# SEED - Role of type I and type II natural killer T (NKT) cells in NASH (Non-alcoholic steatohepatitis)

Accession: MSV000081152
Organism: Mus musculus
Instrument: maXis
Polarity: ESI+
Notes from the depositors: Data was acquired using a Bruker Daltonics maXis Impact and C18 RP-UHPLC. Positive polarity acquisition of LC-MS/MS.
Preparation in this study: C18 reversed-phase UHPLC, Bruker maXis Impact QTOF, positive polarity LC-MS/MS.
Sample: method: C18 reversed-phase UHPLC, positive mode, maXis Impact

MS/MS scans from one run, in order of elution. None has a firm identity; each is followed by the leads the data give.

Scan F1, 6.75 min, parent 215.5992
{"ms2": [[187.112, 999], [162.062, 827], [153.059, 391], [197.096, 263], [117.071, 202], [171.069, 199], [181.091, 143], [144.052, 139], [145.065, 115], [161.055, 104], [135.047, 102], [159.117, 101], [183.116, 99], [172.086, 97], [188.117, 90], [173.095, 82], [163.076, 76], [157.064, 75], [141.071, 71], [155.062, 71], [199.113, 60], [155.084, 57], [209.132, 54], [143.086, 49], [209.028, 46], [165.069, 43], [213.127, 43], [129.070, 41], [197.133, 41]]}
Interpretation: No formula scored well. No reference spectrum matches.

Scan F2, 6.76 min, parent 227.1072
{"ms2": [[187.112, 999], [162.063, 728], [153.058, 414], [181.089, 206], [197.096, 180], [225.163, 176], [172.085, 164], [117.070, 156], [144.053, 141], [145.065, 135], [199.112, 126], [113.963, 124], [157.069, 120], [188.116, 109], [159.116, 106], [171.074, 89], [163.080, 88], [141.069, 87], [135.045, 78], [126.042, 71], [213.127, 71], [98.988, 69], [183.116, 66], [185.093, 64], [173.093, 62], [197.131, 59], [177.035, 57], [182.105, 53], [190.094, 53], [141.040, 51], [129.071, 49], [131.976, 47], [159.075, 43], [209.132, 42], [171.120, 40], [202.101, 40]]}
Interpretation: Neutral losses: CO to 199.112, CH2O to 197.096. Low-mass fragments fit 117.070 C9H9+. No formula scored well. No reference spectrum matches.

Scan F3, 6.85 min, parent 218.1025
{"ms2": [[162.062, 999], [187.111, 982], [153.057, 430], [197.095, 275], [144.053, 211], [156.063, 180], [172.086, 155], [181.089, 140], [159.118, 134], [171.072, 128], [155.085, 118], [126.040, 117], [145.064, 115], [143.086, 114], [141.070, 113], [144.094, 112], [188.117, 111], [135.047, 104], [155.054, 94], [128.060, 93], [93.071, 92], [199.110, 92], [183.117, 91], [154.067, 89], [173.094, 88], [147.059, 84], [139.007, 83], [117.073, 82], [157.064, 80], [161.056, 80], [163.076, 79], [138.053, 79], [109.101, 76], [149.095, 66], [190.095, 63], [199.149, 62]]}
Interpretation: No formula scored well. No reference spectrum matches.

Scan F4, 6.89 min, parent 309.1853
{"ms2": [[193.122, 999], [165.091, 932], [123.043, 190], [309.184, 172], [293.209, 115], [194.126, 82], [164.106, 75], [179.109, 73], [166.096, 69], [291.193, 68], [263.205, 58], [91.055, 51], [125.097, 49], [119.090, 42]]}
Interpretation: Ion formula probably C21H25O2+.
Candidates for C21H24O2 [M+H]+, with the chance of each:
- Cc1c(C)c2c(c(C)c1O)CCC(C)(C=Cc1ccccc1)O2: 15%
- Cc1c(C)c2c(c(C)c1O)CC(C)(CC=Cc1ccccc1)O2: 5%
- none of these: 80%
Annotated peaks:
- 91.055: C7H7+
- 123.043: C7H7O2+
- 125.097: C8H13O+
- 165.091: C10H13O2+
- 193.122: C12H17O2+
- 309.184: C21H25O2+ (precursor)

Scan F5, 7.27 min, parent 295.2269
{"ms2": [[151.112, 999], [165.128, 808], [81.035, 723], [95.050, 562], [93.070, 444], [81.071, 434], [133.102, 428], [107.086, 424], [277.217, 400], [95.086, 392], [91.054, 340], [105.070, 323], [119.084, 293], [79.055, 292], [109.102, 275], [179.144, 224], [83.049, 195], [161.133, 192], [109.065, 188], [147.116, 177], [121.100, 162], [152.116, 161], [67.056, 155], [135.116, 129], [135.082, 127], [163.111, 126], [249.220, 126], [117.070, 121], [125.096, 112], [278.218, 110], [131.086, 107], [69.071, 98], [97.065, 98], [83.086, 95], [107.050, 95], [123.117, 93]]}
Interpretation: Likely the lipid FA 18:3;O (C18H30O3, [M+H]+).
Annotated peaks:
- 79.055: C6H7+
- 81.071: C6H9+
- 83.049: C5H7O+
- 83.086: C6H11+
- 91.054: C7H7+
- 93.070: C7H9+
- 95.050: C6H7O+
- 95.086: C7H11+
- 97.065: C6H9O+
- 105.070: C8H9+
- 107.050: C7H7O+
- 107.086: C8H11+
- 109.065: C7H9O+
- 109.102: C8H13+
- 117.070: C9H9+
- 121.100: C9H13+
- 123.117: C9H15+
- 125.096: C8H13O+
- 131.086: C10H11+
- 133.102: C10H13+
- 135.116: C10H15+
- 151.112: C10H15O+
- 161.133: C12H17+
- 163.111: C11H15O+
- 165.128: C11H17O+
- 179.144: C12H19O+
- 277.217: C18H29O2+

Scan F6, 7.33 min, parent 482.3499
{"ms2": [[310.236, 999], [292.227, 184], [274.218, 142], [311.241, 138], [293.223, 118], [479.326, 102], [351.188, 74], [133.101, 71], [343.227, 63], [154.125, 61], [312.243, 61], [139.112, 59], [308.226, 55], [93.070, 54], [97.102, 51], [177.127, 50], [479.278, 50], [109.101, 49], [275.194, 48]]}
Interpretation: Low-mass fragments fit 133.101 C10H13+, 97.102 C7H13+, 93.070 C7H9+. No formula scored well. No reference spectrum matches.

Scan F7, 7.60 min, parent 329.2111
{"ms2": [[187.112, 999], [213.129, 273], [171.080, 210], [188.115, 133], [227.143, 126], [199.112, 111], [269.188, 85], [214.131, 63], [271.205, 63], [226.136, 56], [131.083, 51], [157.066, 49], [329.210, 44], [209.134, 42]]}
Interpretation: [M+H]+ of C21H28O3; best candidate, uncertain: methyl 7-oxodehydroabietate, COC(=O)C1(C)CCCC2(C)c3ccc(C(C)C)cc3C(=O)CC12.
Candidates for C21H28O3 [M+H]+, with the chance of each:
- methyl 7-oxodehydroabietate, COC(=O)C1(C)CCCC2(C)c3ccc(C(C)C)cc3C(=O)CC12: 53%
- Cc1c(C(C)C)ccc2c1C(=O)CC1C(C)(C(=O)O)CCCC21C: 4%
- none of these: 43%
Annotated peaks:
- 171.080: C12H11O+
- 187.112: C13H15O+
- 199.112: C14H15O+
- 209.134: C16H17+
- 213.129: C15H17O+
- 227.143: C16H19O+
- 269.188: C19H25O+
- 271.205: C19H27O+
- 329.210: C21H29O3+ (precursor)

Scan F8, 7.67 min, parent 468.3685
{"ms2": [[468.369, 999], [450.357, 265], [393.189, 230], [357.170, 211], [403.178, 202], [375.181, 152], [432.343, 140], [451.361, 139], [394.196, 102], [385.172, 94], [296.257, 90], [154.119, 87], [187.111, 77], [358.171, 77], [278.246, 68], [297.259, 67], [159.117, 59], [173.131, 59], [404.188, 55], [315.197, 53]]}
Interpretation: Neutral losses: H2O to 450.357. Low-mass fragments fit 159.117 C12H15+. No formula scored well. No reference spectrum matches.

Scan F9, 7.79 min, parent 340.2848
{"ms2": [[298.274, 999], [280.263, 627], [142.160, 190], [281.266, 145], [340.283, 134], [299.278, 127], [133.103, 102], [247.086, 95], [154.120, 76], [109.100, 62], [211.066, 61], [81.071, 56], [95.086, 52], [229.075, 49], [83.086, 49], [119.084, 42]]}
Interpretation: Ion formula probably C20H38NO3+. This scan alone may not settle the call.
Annotated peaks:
- 81.071: C6H9+
- 83.086: C6H11+
- 95.086: C7H11+
- 142.160: C9H20N+
- 280.263: C18H34NO+
- 298.274: C18H36NO2+
- 340.283: C20H38NO3+ (precursor)

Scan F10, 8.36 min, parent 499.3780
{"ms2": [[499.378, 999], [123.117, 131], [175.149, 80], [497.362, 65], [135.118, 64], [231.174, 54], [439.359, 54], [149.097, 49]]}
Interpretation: Ion formula probably C32H51O4+.
Annotated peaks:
- 123.117: C9H15+
- 135.118: C10H15+
- 149.097: C10H13O+
- 175.149: C13H19+
- 231.174: C16H23O+
- 439.359: C30H47O2+
- 499.378: C32H51O4+ (precursor)

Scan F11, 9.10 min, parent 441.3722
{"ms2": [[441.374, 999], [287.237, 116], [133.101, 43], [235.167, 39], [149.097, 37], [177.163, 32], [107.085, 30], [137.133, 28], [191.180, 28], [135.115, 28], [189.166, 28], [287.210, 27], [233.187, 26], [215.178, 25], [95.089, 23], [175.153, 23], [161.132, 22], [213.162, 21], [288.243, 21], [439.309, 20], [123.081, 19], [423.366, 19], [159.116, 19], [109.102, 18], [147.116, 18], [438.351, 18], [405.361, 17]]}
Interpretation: [M+H]+ of C30H48O2; a weak lead is 11-oxo-alpha-amyrin, CC1CCC2(C)CCC3(C)C(=CC(=O)C4C5(C)CCC(O)C(C)(C)C5CCC43C)C2C1C or something close to it.
Candidates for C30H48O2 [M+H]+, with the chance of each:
- 11-oxo-alpha-amyrin, CC1CCC2(C)CCC3(C)C(=CC(=O)C4C5(C)CCC(O)C(C)(C)C5CCC43C)C2C1C: 18%
- 11-oxo-beta-amyrin, CC1(C)CCC2(C)CCC3(C)C(=CC(=O)C4C5(C)CCC(O)C(C)(C)C5CCC43C)C2C1: 9%
- none of these: 73%
Annotated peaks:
- 107.085: C8H11+
- 109.102: C8H13+
- 123.081: C8H11O+
- 133.101: C10H13+
- 137.133: C10H17+
- 149.097: C10H13O+
- 161.132: C12H17+
- 177.163: C13H21+
- 191.180: C14H23+
- 287.237: C20H31O+
- 423.366: C30H47O+
- 441.374: C30H49O2+ (precursor)

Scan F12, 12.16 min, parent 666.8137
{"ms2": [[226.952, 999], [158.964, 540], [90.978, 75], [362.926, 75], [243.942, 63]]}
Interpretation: Reads as inorganic or metal-containing ion.
